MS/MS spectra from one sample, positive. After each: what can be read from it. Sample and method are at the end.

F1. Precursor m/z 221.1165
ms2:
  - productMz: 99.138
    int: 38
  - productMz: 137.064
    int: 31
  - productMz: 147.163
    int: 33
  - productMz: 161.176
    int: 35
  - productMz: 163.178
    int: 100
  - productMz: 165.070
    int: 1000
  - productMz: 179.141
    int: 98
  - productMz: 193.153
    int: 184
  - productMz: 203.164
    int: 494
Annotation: Composition C13H17O3+; not identified further. This scan alone may not settle the call. Retention time: 8.4 min.

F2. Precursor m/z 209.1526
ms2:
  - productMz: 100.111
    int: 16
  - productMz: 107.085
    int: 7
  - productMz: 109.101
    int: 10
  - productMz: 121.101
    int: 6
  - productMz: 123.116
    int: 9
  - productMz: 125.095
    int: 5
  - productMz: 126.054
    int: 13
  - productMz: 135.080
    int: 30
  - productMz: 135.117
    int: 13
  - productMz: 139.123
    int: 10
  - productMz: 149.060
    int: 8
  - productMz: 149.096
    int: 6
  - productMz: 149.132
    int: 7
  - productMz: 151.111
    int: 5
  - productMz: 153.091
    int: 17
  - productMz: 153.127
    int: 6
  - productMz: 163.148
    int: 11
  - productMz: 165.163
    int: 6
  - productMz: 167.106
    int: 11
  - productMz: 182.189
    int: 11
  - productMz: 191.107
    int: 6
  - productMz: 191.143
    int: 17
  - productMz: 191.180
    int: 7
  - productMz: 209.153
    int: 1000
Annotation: C13H21O2+; most likely C13H20O2 as [M+H]+. No structure assigned. (p = 0.86). Retention time: 8.6 min.
Fragment ions: 107.085 = C8H11+; 109.101 = C8H13+; 121.101 = C9H13+ (loss of C4H8O2); 123.116 = C9H15+ (loss of C4H6O2); 125.095 = C8H13O+ (loss of C5H8O); 135.080 = C9H11O+ (loss of C4H10O); 135.117 = C10H15+ (loss of C3H6O2); 149.096 = C10H13O+ (loss of C3H8O); 149.132 = C11H17+ (loss of C2H4O2); 151.111 = C10H15O+ (loss of C3H6O); 153.091 = C9H13O2+ (loss of C4H8); 153.127 = C10H17O+ (loss of C3H4O); 163.148 = C12H19+ (loss of CH2O2); 165.163 = C12H21+ (loss of CO2); 167.106 = C10H15O2+ (loss of C3H6); 191.143 = C13H19O+ (loss of H2O); 209.153 = C13H21O2+ (precursor)

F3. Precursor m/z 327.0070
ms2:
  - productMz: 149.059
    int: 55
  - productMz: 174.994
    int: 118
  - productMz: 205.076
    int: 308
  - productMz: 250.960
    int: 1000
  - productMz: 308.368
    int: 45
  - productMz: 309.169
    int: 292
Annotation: Composition C9H19Cl3O4P+; not identified further. This scan alone may not settle the call. Much of the strong signal is not assigned to this ion. Retention time: 8.2 min.

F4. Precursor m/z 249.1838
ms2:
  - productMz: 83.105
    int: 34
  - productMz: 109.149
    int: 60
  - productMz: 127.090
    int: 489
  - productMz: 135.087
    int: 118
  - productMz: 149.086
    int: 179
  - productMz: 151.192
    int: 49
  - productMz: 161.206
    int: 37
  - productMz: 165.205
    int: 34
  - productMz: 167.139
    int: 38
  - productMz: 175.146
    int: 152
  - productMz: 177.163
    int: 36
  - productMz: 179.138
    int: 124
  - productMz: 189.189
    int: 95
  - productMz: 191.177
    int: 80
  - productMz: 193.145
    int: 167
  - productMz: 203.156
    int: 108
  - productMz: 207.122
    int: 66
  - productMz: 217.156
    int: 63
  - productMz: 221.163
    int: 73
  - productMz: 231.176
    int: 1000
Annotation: Tentative composition C16H25O2+. Much of the strong signal is not assigned to this ion. Retention time: 8.6 min.

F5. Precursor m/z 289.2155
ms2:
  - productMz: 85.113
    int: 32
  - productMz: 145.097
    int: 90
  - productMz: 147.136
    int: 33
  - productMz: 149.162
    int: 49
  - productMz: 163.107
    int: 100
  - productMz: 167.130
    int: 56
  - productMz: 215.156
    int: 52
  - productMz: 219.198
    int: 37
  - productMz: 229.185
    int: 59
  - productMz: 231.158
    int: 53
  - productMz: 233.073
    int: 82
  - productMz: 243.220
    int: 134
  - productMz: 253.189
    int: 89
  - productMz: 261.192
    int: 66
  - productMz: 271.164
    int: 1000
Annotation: Composition C19H29O2+; not identified further. This scan alone may not settle the call. Much of the strong signal is not assigned to this ion. Retention time: 8.4 min.

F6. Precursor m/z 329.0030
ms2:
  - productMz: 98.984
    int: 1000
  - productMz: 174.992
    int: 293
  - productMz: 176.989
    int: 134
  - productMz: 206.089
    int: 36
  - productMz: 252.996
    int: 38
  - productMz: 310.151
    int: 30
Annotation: Tentative formulas, best first: C6H11N4O8P2+, score 0.21. Retention time: 8.2 min.

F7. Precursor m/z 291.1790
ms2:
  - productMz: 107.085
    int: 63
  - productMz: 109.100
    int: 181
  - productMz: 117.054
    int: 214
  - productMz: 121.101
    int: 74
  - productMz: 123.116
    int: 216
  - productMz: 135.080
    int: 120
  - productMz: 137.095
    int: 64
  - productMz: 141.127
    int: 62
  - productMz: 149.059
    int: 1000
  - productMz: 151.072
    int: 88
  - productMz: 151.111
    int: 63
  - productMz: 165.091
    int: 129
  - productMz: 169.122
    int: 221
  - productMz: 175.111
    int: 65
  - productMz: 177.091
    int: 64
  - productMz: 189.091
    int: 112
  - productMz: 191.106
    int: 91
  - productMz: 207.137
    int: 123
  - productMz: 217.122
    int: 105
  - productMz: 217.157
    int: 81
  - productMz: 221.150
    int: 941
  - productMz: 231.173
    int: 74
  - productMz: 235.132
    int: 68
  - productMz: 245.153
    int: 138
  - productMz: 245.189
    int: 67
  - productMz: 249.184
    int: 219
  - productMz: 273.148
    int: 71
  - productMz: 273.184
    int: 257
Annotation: Tentative composition C14H27O6+. The call may need more than this one scan. (p = 0.68). Retention time: 8.7 min.
Chance of each structure for C14H26O6 [M+H]+: AA-BD2 linear, O=C(CCCCC(=O)OCCCCO)OCCCCO, p=7%; bis(3-hydroxybutyl) hexanedioate, CC(O)CCOC(=O)CCCCC(=O)OCCC(C)O, p=4%; other, p=89%
Fragment ions: 107.085 = C8H11+; 109.100 = C8H13+; 117.054 = C5H9O3+; 121.101 = C9H13+; 123.116 = C9H15+; 135.080 = C9H11O+; 137.095 = C9H13O+; 141.127 = C9H17O+; 149.059 = C9H9O2+; 151.111 = C10H15O+; 169.122 = C10H17O2+; 175.111 = C12H15O+; 177.091 = C11H13O2+; 189.091 = C12H13O2+; 191.106 = C12H15O2+; 207.137 = C13H19O2+ (loss of CH8O4)

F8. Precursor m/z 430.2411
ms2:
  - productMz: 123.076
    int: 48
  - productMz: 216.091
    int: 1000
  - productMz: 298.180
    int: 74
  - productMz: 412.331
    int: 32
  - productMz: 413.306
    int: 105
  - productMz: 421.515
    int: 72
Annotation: Composition C21H36NO8+; not identified further. This scan alone may not settle the call. Retention time: 8.7 min.

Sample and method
Sample origin: Homo sapiens
Acquired on: LTQ Orbitrap Velos
Study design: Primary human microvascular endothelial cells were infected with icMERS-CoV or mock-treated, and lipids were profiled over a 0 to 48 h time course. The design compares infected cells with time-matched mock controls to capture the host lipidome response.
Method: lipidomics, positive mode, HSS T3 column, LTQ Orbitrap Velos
Treatment: icMERS-CoV infection
Material: primary human microvascular endothelial cells
Extract: MPLEx chloroform phase (lipids)
Time: 24 h
Dataset: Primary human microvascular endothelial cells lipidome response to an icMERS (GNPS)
